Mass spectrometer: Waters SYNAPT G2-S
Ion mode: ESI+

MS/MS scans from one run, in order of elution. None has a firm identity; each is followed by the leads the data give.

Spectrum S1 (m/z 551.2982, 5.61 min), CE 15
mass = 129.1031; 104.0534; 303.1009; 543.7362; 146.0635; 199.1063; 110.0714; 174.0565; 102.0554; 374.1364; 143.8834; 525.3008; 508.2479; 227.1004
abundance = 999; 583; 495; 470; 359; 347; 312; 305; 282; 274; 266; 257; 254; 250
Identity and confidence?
Low-mass fragments fit 129.1031 C6H13N2O+, 102.0554 C4H8NO2+. No confident formula. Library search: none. The spectrum may be mixed.

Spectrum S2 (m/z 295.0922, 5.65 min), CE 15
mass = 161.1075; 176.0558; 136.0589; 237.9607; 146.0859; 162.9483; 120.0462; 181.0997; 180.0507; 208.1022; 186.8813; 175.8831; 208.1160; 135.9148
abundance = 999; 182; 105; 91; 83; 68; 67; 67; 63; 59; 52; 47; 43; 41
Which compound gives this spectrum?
Ion formula C14H11N6O2+; adduct and structure open. A better scan would help confirm this. Much of the strong signal is not assigned to this ion.

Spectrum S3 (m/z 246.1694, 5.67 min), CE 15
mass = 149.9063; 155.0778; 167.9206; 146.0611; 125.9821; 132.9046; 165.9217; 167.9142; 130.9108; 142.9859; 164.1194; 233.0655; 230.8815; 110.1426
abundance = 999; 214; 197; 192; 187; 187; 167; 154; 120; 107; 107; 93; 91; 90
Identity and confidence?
Best ion formula, uncertain: C12H24NO4+. A better scan would help confirm this. Much of the strong signal is not assigned to this ion.

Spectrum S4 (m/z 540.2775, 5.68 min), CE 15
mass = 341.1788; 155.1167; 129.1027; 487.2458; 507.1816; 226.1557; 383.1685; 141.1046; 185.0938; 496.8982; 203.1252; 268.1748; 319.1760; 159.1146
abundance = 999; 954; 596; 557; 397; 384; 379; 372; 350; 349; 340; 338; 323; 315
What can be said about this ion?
No confident formula. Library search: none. The spectrum may be mixed.

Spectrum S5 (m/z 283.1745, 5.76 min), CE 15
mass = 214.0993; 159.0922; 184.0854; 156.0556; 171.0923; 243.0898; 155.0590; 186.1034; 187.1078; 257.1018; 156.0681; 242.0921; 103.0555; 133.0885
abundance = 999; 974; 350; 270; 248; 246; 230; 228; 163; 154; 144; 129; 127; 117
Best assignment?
No confident formula. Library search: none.

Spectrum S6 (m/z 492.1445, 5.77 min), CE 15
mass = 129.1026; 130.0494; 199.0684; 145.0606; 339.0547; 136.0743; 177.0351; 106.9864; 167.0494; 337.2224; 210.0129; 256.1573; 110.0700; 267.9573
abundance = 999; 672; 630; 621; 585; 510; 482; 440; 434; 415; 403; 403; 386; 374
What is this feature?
No confident formula. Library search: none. The spectrum may be mixed.

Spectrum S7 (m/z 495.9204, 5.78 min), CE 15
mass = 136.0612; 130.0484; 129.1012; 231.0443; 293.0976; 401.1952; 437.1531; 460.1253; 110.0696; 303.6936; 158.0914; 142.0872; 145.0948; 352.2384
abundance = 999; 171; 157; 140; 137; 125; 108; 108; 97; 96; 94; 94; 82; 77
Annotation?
Low-mass fragments fit 142.0872 C7H12NO2+. No confident formula. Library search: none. The spectrum may be mixed.

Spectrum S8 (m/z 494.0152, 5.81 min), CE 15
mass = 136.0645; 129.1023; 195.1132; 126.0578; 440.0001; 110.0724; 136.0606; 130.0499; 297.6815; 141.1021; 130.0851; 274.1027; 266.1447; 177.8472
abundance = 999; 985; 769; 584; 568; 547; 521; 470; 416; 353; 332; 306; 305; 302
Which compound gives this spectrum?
Low-mass fragments fit 130.0499 C5H8NO3+. No confident formula. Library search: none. The spectrum may be mixed.
